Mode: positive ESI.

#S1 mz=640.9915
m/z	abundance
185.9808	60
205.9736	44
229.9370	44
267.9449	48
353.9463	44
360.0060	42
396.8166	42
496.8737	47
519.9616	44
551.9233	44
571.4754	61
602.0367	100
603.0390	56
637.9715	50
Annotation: Reads as inorganic or metal-containing ion. Retention time: 39 s.

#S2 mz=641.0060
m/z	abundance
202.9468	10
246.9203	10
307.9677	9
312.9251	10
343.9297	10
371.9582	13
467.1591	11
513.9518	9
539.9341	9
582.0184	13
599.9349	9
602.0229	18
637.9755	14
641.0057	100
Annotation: Reads as inorganic or metal-containing ion. Retention time: 152 s.

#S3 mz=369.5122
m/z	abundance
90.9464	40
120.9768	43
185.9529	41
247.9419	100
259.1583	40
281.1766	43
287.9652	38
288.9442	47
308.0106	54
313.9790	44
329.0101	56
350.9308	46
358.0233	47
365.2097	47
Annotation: Reads as inorganic or metal-containing ion. Retention time: 188 s.

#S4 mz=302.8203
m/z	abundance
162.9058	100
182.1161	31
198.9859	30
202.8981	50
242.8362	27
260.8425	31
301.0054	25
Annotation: Reads as inorganic or metal-containing ion. Retention time: 494 s.

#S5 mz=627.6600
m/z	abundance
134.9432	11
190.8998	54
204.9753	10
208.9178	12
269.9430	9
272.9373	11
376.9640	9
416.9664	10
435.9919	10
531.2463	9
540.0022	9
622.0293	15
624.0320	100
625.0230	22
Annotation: Reads as inorganic or metal-containing ion. Retention time: 538 s.

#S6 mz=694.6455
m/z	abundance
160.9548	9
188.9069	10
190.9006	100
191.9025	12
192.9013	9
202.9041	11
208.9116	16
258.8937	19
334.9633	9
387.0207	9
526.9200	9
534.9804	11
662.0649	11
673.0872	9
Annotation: Reads as inorganic or metal-containing ion. Retention time: 561 s.

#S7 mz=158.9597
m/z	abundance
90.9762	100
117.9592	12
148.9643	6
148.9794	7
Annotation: Reads as inorganic or metal-containing ion. Retention time: 610 s.

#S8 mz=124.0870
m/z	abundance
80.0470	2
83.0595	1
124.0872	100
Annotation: Ion formula probably C6H10N3+. This scan alone may not settle the call. Retention time: 630 s.

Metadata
Run details: blank or medium control
